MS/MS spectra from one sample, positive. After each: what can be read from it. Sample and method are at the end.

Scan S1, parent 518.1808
76.0218 / 35 (C2H6NS+)
130.0503 / 8 (C5H8NO3+)
140.0684 / 10
144.0117 / 10 (C5H6NO2S+)
149.0599 / 26 (C9H9O2+)
162.0222 / 53 (C5H8NO3S+)
167.0704 / 76 (C9H11O3+)
179.0487 / 85
181.0861 / 62 (C10H13O3+)
211.0967 / 100 (C11H15O4+)
212.1001 / 15
233.0592 / 23
308.0907 / 78
309.0934 / 10
Best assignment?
Likely formula C21H31N3O10S ([M+H]+, ion C21H32N3O10S+). Confidence 0.88. Eluted at 1.3 min.
Structure candidates for C21H31N3O10S [M+H]+, most likely first: COc1cc(C(CCO)SCC(NC(=O)CCC(N)C(=O)O)C(=O)NCC(=O)O)cc(OC)c1O (in silico), p=22% | other, p=78%

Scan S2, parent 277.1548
87.0442 / 4 (C4H7O2+ loss of C11H14N2O)
132.0444 / 12 (C8H6NO+ loss of C7H15NO2)
146.0602 / 13 (C9H8NO+ loss of C6H13NO2)
190.0864 / 37 (C11H12NO2+ loss of C4H9NO)
191.0897 / 5
218.0815 / 100 (C12H12NO3+ loss of C3H9N)
219.0848 / 18
277.1544 / 53 (C15H21N2O3+ precursor)
Identity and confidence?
Likely formula C15H21N2O3 ([M]+, ion C15H21N2O3+). Confidence 0.70. Eluted at 1.4 min.
Structure candidates for C15H21N2O3 [M]+, most likely first: C[N+](C)(C)CCOC(=O)CC1C(=O)Nc2ccccc21 (in silico), p=13% | other, p=87%

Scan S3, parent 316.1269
86.0966 / 15 (C5H12N+)
109.0287 / 4 (C6H5O2+)
110.0716 / 4 (C5H8N3+)
116.0707 / 8 (C5H10NO2+)
157.0974 / 6 (C7H13N2O2+ loss of C7H6NNaO2)
159.0654 / 7 (C7H11O4+ loss of C7H8N3Na)
173.1287 / 4 (C8H17N2O2+ loss of C6H2NNaO2)
176.0921 / 7 (C7H14NO4+ loss of C7H5N2Na)
199.1809 / 4
216.1234 / 25 (C10H18NO4+ loss of C4HN2Na)
217.1266 / 5
225.0725 / 5
229.1547 / 6
316.1267 / 100 (C14H19N3NaO4+ precursor)
Identity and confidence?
[M+Na]+ of C14H19N3O4; a weak lead is Phe-Gln, NC(=O)CCC(NC(=O)C(N)Cc1ccccc1)C(=O)O or something close to it. Likely class: Carboxylic acids and derivatives. Another ion of the same compound would help confirm this. Confidence 0.66. Eluted at 1.3 min.

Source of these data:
Species: Zea mays
Mass spectrometer: Q-Exactive
Preparation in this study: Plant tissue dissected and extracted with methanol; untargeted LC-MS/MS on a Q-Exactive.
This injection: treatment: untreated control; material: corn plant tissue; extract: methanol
Study: Corn-Bacillus Interaction V
